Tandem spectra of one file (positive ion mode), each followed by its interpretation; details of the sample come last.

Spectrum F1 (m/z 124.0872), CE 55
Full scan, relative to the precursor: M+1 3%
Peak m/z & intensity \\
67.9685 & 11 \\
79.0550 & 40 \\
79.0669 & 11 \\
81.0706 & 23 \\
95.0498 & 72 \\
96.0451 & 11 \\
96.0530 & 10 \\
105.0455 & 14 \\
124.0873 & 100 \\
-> The ion is C6H10N3+. A better scan would help confirm this. Observed at 20.0 min.

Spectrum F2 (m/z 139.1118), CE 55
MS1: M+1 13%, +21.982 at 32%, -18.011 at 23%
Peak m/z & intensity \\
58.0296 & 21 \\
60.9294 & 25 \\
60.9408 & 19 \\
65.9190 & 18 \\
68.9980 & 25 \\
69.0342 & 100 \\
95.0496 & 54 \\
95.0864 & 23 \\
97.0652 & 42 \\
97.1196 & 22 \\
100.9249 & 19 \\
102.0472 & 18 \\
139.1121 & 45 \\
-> [M+H]+ of C9H14O; a weak lead is Isophorone, CC1=CC(=O)CC(C)(C)C1 or something close to it. Observed at 20.0 min.
Possible structures (probability): Isophorone, CC1=CC(=O)CC(C)(C)C1 as [M+H]+: 0.39; 4-oxonon-2-en-1-ol, CCCCCC(=O)C=CCO as [M+H-H2O]+: 0.05; other: 0.56
Peak formulas, by exact mass: 69.0342 = C4H5O+ (C5H10 lost); 95.0496 = C6H7O+ (C3H8 lost); 95.0864 = C7H11+ (C2H4O lost); 97.0652 = C6H9O+ (C3H6 lost); 139.1121 = C9H15O+ precursor

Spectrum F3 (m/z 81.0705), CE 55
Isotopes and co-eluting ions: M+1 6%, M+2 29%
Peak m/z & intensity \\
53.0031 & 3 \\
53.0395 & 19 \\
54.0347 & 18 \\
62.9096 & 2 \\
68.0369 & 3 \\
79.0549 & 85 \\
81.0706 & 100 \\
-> Neutral losses: C2H4 to 53.0395. Low-mass fragments fit 79.0549 C6H7+. Observed at 20.0 min.

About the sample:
Source: Bacteroides fragilis
Acquired on: Thermo Q-Exactive HF
Sample: material: microbial cells; strain: ATCC 25285; treatment: 13C-labelled inulin tracer; method: Fmoc-derivatization-LC-HRMS; time: 24 h; sample source: Bacteroides fragilis cells
Dataset: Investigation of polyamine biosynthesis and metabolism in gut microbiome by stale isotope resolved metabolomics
